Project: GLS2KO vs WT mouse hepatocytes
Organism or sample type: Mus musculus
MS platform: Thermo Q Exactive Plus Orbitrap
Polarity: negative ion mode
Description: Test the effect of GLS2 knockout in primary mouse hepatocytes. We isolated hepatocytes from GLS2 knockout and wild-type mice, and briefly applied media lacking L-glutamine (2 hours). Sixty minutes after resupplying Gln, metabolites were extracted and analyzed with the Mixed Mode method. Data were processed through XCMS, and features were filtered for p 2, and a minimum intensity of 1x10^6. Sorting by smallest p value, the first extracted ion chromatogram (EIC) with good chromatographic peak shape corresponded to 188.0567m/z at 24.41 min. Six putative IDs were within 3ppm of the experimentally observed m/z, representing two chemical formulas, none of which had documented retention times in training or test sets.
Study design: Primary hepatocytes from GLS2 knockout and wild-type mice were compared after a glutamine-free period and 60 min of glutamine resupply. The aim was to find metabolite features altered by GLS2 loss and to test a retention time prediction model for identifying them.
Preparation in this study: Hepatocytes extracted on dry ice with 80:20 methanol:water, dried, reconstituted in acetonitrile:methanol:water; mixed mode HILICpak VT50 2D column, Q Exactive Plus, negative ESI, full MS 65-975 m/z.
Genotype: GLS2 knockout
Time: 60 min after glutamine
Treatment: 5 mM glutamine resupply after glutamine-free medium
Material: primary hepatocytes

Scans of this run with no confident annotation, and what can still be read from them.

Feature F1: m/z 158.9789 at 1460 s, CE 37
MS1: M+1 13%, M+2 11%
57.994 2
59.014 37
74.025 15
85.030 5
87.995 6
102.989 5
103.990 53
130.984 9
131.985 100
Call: Reads as magnesium adduct ion (MgC3H3O6-). This scan alone may not settle the call.

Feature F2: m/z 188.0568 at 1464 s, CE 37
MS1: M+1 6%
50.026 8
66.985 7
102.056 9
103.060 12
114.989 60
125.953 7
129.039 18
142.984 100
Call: Ion formula probably C7H10NO5-. Some main peaks are unassigned, so the spectrum may be mixed.

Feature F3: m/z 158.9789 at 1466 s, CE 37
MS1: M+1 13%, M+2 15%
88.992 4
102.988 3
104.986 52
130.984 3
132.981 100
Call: Reads as inorganic or metal-containing ion.

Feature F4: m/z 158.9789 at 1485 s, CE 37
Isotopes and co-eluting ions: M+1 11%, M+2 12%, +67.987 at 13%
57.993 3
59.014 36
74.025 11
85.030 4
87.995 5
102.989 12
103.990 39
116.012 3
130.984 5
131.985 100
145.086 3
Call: Reads as inorganic or metal-containing ion. This scan alone may not settle the call.

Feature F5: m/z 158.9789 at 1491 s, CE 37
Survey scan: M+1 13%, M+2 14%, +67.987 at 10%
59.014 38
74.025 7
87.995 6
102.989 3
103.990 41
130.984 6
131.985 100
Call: Reads as inorganic or metal-containing ion. This scan alone may not settle the call.

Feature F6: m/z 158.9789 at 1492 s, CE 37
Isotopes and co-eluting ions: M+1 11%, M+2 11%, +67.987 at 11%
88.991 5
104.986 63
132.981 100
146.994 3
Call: Reads as inorganic or metal-containing ion.

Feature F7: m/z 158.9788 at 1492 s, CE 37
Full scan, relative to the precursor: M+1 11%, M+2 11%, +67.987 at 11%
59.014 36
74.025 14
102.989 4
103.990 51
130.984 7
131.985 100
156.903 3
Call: Reads as inorganic or metal-containing ion. This scan alone may not settle the call.

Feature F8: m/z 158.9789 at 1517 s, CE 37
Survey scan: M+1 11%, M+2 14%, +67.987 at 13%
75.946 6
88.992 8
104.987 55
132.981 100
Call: Reads as inorganic or metal-containing ion.

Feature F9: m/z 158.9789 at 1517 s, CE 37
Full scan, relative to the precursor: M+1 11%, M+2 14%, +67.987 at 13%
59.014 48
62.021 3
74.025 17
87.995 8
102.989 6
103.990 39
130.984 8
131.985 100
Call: Reads as inorganic or metal-containing ion. This scan alone may not settle the call.

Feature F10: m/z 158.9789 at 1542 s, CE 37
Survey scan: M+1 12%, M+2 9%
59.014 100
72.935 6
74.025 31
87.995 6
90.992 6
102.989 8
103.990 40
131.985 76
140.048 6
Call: Reads as inorganic or metal-containing ion. This scan alone may not settle the call.

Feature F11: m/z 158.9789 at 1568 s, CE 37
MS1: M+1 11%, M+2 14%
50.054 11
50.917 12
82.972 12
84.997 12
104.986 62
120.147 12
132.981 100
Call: Reads as inorganic or metal-containing ion.

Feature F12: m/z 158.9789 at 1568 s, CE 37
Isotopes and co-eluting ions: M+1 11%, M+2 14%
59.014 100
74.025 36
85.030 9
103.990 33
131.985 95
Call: Reads as magnesium adduct ion (MgC3H3O6-). This scan alone may not settle the call.

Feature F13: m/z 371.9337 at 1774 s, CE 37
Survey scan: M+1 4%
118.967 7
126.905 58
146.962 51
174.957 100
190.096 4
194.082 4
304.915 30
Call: Reads as inorganic or metal-containing ion.

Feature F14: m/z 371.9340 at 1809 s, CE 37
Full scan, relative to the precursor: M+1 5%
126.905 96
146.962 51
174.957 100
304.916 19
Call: Reads as inorganic or metal-containing ion.

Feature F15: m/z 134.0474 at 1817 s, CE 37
84.113 5
92.026 8 C4H2N3- (CH2N2 lost)
107.037 32 C4H3N4- (HCN lost)
134.048 100 C5H4N5- precursor
Call: [M-H]- of C5H5N5; best candidate, uncertain: Adenine, Nc1nc[nH]c2ncnc1-2.
Possible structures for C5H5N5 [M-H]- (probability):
- 51% Adenine, Nc1nc[nH]c2ncnc1-2
- 15% 1H-Pyrazolo[3,4-d]pyrimidin-4-amine, Nc1ncnc2[nH]ncc12
- 34% not listed

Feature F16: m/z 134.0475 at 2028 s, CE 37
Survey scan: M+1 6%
62.038 4
92.026 7 C4H2N3- (CH2N2 lost)
107.037 34 C4H3N4- (HCN lost)
134.048 100 C5H4N5- precursor
Call: [M-H]- of C5H5N5; best candidate, uncertain: Adenine, Nc1nc[nH]c2ncnc1-2.
Possible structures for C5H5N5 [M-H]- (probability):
- 52% Adenine, Nc1nc[nH]c2ncnc1-2
- 15% 1H-Pyrazolo[3,4-d]pyrimidin-4-amine, Nc1ncnc2[nH]ncc12
- 33% not listed

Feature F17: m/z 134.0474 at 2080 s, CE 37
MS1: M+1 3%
92.026 6 C4H2N3- (CH2N2 lost)
97.907 5
107.036 38 C4H3N4- (HCN lost)
134.048 100 C5H4N5- precursor
Call: [M-H]- of C5H5N5; best candidate, uncertain: Adenine, Nc1nc[nH]c2ncnc1-2.
Possible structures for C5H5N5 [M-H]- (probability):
- 51% Adenine, Nc1nc[nH]c2ncnc1-2
- 14% 1H-Pyrazolo[3,4-d]pyrimidin-4-amine, Nc1ncnc2[nH]ncc12
- 35% not listed

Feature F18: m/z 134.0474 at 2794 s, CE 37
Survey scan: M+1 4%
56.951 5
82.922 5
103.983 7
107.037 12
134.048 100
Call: Ion C5H4N5-, likely [M-H]- of C5H5N5; structure open.

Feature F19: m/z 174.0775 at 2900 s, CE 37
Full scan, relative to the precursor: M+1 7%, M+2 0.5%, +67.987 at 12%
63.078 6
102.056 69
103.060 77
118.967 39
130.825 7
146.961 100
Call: Ion formula probably C7H12NO4-. Some main peaks are unassigned, so the spectrum may be mixed.

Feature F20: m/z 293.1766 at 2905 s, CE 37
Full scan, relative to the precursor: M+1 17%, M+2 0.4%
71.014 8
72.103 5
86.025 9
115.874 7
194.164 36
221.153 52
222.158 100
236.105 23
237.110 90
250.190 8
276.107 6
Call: Ion C17H25O4-, likely [M-H]- of C17H26O4; structure open. Some main peaks are unassigned, so the spectrum may be mixed.

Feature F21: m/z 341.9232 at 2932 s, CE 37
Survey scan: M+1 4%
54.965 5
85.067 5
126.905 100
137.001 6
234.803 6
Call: Reads as inorganic or metal-containing ion.

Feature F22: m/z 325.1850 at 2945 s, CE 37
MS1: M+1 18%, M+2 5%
62.971 6
67.894 6
75.933 7
100.988 8
168.110 8
183.013 100 C8H7O3S- (C10H22 lost)
184.016 68
Call: Tentatively Dodecylbenzenesulfonic acid, CCCCCCCCCCCCc1ccc(S(=O)(=O)O)cc1 or a related isomer (C18H30O3S, [M-H]-). Likely class: Benzene and substituted derivatives.
Possible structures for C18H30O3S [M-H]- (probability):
- 65% Dodecylbenzenesulfonic acid, CCCCCCCCCCCCc1ccc(S(=O)(=O)O)cc1
- 8% 4-dodecan-3-ylbenzenesulfonic acid, CCCCCCCCCC(CC)c1ccc(S(=O)(=O)O)cc1
- 27% not listed
